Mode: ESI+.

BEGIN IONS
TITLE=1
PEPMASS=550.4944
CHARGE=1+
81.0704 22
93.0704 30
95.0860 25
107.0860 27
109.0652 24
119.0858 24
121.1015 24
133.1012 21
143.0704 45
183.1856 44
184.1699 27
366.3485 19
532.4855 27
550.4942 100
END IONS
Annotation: Precursor loses H2O to 532.4855. Low-mass fragments fit 143.0704 C7H11O3+, 121.1015 C9H13+, 119.0858 C9H11+, 109.0652 C7H9O+, 107.0860 C8H11+, 95.0860 C7H11+, 93.0704 C7H9+, 81.0704 C6H9+. tR 623 s.

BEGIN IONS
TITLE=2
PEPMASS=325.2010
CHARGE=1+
81.0706 33 C6H9+
91.0547 24 C7H7+
93.0704 29 C7H9+
95.0860 33 C7H11+
101.0602 57 C5H9O2+
105.0703 22 C8H9+
107.0860 23 C8H11+
109.1017 27 C8H13+
119.0860 22 C9H11+
129.0549 61 C6H9O3+
209.1169 93
233.1537 41 C15H21O2+ (loss of C3H8O3)
237.1117 100
261.1494 43 C16H21O3+ (loss of C2H8O2)
END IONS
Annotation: Tentative composition C18H29O5+. Confidence 0.55. tR 625 s.

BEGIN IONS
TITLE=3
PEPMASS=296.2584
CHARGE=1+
81.0705 46 C6H9+
83.0862 23 C6H11+
93.0704 33 C7H9+
95.0860 48 C7H11+
107.0859 34 C8H11+
109.1015 32 C8H13+
121.1014 41 C9H13+
135.1170 42 C10H15+
153.1274 55 C10H17O+
233.2261 25
243.2108 20 C18H27+ (loss of 2 H2O + NH3)
261.2215 37 C18H29O+ (loss of H2O + NH3)
279.2319 100
296.2585 26 C18H34NO2+ precursor
END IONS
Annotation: Composition C18H34NO2+; not identified further. Confidence 1.00. tR 618 s.

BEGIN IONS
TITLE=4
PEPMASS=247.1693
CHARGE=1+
119.0857 12 C9H11+
124.0872 100
131.0857 12 C10H11+
133.1015 11
145.1013 18
159.1171 17 C12H15+ (loss of C4H8O2)
173.0962 11 C12H13O+ (loss of C4H10O)
173.1328 17 C13H17+ (loss of C3H6O2)
187.1122 14 C13H15O+ (loss of C3H8O)
187.1486 20 C14H19+ (loss of C2H4O2)
201.1637 12 C15H21+ (loss of CH2O2)
219.1740 15
229.1593 15 C16H21O+ (loss of H2O)
247.1694 90 C16H23O2+ precursor
END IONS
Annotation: Composition C16H23O2+; not identified further. Confidence 0.99. tR 617 s.

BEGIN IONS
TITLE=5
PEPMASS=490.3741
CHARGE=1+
81.0705 5 C6H9+
86.0971 3
93.0706 3
95.0860 5 C7H11+
104.1075 83 C5H14NO+
107.0860 5 C8H11+
109.0654 3
109.1014 4 C8H13+
119.0859 4 C9H11+
121.1013 3
132.1021 20 C6H14NO2+
133.1012 4
178.1077 5 C7H16NO4+
490.3742 100 C26H52NO7+ precursor
END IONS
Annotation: [M+H]+ of C26H51NO7; a weak lead is LDGCC 16:0, CCCCCCCCCCCCCCCC(=O)OCC(O)COC(OCC[N+](C)(C)C)C(=O)[O-] or something close to it. Confidence 0.68. tR 612 s.
Chance of each structure for C26H51NO7 [M+H]+: 68% LDGCC 16:0, CCCCCCCCCCCCCCCC(=O)OCC(O)COC(OCC[N+](C)(C)C)C(=O)[O-]; 32% other

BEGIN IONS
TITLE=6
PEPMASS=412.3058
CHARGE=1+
81.0705 65 C6H9+
91.0548 62 C7H7+
93.0704 62 C7H9+
105.0703 51 C8H9+
117.0702 83 C9H9+
119.0857 72 C9H11+
129.0702 57 C10H9+
131.0858 100 C10H11+
143.0856 93 C11H11+
145.1013 69
157.1011 65 C12H13+
181.1015 53 C14H13+
223.1483 54 C17H19+
371.1630 70
END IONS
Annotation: Likely formula C23H38O5 ([M+NH4]+, ion C23H42NO5+). Confidence 0.90. tR 623 s.

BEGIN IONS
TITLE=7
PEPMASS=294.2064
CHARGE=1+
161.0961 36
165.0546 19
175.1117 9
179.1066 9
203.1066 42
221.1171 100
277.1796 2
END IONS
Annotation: Composition C17H28NO3+; not identified further. tR 621 s.

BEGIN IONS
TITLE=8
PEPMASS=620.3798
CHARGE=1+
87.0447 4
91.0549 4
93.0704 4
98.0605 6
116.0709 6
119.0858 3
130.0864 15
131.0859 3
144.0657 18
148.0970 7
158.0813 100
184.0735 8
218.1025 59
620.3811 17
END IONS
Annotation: Low-mass fragments fit 148.0970 C6H14NO3+, 144.0657 C6H10NO3+, 130.0864 C6H12NO2+, 116.0709 C5H10NO2+, 98.0605 C5H8NO+. tR 612 s.

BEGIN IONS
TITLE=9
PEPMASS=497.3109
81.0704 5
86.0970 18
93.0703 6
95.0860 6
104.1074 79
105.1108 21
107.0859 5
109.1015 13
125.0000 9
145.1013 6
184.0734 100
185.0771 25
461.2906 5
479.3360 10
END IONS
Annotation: Low-mass fragments fit 109.1015 C8H13+, 107.0859 C8H11+, 104.1074 C5H14NO+, 95.0860 C7H11+, 93.0703 C7H9+, 86.0970 C5H12N+, 81.0704 C6H9+. Often a marker: 104.1074 (choline); isomers are possible. tR 617 s.

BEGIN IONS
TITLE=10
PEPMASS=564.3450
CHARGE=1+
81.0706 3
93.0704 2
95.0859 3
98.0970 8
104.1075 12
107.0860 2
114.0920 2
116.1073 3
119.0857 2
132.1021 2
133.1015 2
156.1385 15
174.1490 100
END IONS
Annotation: Low-mass fragments fit 104.1075 C5H14NO+, 98.0970 C6H12N+. tR 611 s.

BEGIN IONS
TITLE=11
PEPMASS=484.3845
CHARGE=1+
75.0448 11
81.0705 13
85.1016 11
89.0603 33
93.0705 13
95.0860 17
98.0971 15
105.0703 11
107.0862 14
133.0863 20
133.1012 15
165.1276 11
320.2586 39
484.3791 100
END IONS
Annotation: Low-mass fragments fit 165.1276 C11H17O+, 107.0862 C8H11+, 105.0703 C8H9+, 98.0971 C6H12N+, 95.0860 C7H11+, 93.0705 C7H9+, 89.0603 C4H9O2+, 85.1016 C6H13+, 81.0705 C6H9+, 75.0448 C3H7O2+. Often a marker: 89.0603 (polyethylene glycol unit); isomers are possible. tR 620 s.

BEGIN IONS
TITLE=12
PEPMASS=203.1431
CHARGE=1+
119.0857 3 C9H11+ (loss of C5H8O)
133.1012 1
142.0776 1
143.0855 1 C11H11+ (loss of C3H8O)
145.1011 1
155.0853 1
156.0933 1
157.1012 7 C12H13+ (loss of C2H6O)
159.1168 1 C12H15+ (loss of C2H4O)
161.0960 2 C11H13O+ (loss of C3H6)
161.1324 3 C12H17+ (loss of C2H2O)
170.1089 15 C13H14+•
185.1325 34 C14H17+ (loss of H2O)
203.1430 100 C14H19O+ precursor
END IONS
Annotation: Likely formula C14H18O ([M+H]+, ion C14H19O+). Confidence 0.72. tR 622 s.

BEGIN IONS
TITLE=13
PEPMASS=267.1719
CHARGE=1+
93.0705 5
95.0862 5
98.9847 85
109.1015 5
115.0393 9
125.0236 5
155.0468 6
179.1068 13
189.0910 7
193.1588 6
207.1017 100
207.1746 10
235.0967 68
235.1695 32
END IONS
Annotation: [M+H]+ of C12H27O4P; best candidate, uncertain: Tributyl phosphate, CCCCOP(=O)(OCCCC)OCCCC. Some main peaks are unassigned, so the spectrum may be mixed. tR 614 s.

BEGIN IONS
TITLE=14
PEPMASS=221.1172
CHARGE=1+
105.0702 3
133.1013 4
137.0598 15 C8H9O2+ (loss of C5H8O)
161.0961 100 C11H13O+ (loss of C2H4O2)
165.0547 95 C9H9O3+ (loss of C4H8)
175.1118 23 C12H15O+ (loss of CH2O2)
179.1067 76 C11H15O2+ (loss of C2H2O)
193.1222 5 C12H17O2+ (loss of CO)
203.1067 24 C13H15O2+ (loss of H2O)
221.1172 96 C13H17O3+ precursor
END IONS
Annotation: Likely formula C13H16O3 ([M+H]+, ion C13H17O3+). Confidence 0.82. tR 621 s.
Chance of each structure for C13H16O3 [M+H]+: 29% CC(=O)C=CC12OC1(C)C=CC(=O)C2(C)C; 5% 7-tert-butyl-1-oxaspiro[4.5]deca-6,9-diene-2,8-dione, CC(C)(C)C1=CC2(C=CC1=O)CCC(=O)O2; 66% other

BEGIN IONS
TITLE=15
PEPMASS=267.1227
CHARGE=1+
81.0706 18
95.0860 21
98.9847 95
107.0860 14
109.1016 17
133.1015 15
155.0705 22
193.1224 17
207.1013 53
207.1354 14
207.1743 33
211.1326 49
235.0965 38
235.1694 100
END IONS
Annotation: Likely formula C14H18O5 ([M+H]+, ion C14H19O5+). tR 615 s.

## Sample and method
Source given for the study: environmental samples
Mass spectrometer: Q Exactive
Study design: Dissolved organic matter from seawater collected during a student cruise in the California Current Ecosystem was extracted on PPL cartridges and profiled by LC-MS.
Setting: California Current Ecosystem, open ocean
Material: seawater dissolved organic matter
Extract: solid-phase extraction, PPL cartridge
Title: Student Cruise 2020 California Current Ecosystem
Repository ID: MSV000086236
